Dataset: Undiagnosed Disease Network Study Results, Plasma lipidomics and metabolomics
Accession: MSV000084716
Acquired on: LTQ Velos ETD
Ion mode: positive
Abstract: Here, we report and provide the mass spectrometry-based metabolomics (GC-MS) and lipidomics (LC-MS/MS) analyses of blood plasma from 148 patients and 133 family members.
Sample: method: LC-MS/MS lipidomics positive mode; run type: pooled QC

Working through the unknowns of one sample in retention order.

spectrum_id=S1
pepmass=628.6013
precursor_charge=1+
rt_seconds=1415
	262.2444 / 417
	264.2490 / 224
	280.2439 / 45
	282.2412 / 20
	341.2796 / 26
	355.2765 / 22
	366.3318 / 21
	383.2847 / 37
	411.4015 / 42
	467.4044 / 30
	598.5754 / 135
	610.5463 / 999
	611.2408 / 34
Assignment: The ion is C42H78NO2+. A better scan would help confirm this. Much of the strong signal is not assigned to this ion.

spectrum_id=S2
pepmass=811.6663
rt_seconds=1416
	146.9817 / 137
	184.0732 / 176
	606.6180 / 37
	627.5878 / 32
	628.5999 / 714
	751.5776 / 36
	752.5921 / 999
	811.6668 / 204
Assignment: Likely the lipid SM 40:0;O2 (C45H93N2O6P, [M+Na]+).
Fragment ions: 146.9817 C2H5NaO4P+ | 752.5921 C42H84NNaO6P+ (C3H9N lost) | 811.6668 precursor

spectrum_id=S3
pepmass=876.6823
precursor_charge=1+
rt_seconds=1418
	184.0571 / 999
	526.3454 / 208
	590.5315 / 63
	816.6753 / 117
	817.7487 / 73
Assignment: Best ion formula, uncertain: C52H95NO7P+. A better scan would help confirm this.

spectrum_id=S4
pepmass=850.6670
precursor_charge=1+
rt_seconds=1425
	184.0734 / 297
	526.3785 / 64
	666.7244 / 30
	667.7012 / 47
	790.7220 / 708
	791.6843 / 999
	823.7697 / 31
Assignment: The ion is C50H93NO7P+. A better scan would help confirm this. Much of the strong signal is not assigned to this ion.

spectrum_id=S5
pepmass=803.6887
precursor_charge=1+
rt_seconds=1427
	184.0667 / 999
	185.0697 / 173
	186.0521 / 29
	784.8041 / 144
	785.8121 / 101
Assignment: Best ion formula, uncertain: C46H94N2O6P+. What was isolated is the M+2 isotope of that ion.

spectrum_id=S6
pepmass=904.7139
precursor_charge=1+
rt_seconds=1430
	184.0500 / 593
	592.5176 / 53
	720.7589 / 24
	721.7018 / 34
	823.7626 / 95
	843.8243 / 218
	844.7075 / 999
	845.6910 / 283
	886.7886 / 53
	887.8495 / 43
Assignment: Best ion formula, uncertain: C54H99NO7P+. A better scan would help confirm this.
Fragment ions: 844.7075 C53H97O5P+•

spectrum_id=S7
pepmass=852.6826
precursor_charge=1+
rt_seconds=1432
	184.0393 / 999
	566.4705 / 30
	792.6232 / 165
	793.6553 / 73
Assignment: Likely the lipid PC O-42:4 (C50H94NO7P, [M+H]+). A better scan would help confirm this.
Fragment ions: 184.0393 C11H6NO2+ | 792.6232 C47H87NO6P+ (C3H8O lost)

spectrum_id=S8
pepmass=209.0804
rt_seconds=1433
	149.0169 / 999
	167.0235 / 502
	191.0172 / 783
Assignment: Best ion formula, uncertain: C11H13O4+. Much of the strong signal is not assigned to this ion.

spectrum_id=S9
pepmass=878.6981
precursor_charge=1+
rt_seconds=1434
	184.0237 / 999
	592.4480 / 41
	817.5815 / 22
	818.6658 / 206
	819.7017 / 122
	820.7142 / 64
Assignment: Best ion formula, uncertain: C52H97NO7P+. A better scan would help confirm this.

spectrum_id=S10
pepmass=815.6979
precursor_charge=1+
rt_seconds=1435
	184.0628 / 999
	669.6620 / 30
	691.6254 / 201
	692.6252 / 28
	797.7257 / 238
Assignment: Best ion formula, uncertain: C47H96N2O6P+.

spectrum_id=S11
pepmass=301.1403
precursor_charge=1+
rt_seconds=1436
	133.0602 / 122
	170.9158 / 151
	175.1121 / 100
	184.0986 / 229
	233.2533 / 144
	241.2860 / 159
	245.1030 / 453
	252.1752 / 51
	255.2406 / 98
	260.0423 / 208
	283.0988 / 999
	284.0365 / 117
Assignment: The ion is C16H22NaO4+. Another ion of the same compound would help confirm this.

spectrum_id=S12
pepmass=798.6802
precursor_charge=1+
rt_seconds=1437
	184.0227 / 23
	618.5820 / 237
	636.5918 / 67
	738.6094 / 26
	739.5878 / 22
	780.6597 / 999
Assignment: Best ion formula, uncertain: C47H92NO8+.

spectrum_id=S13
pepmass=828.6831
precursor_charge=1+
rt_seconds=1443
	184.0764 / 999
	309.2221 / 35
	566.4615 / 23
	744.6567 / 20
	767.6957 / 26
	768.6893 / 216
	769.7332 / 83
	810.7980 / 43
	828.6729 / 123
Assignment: C48H95NO7P+; most likely C48H94NO7P as [M+H]+. No structure assigned. A better scan would help confirm this.
Fragment ions: 184.0764 C12H10NO+

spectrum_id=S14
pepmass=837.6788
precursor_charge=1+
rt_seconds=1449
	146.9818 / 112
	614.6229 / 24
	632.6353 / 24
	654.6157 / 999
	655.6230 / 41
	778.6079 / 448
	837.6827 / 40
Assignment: Likely the lipid SM 42:1;O2 (C47H95N2O6P, [M+Na]+).
Fragment ions: 146.9818 C2H5NaO4P+ | 778.6079 C44H86NNaO6P+ (C3H9N lost) | 837.6827 precursor

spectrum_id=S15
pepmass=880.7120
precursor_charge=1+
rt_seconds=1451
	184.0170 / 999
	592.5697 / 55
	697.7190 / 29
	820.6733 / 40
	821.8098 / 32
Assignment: The ion is C52H99NO7P+. A better scan would help confirm this.

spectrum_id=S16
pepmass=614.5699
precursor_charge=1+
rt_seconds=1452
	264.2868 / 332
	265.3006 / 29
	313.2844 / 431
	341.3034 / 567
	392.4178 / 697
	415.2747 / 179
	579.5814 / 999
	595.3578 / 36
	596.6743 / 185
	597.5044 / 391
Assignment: Best ion formula, uncertain: C37H76NO5+.
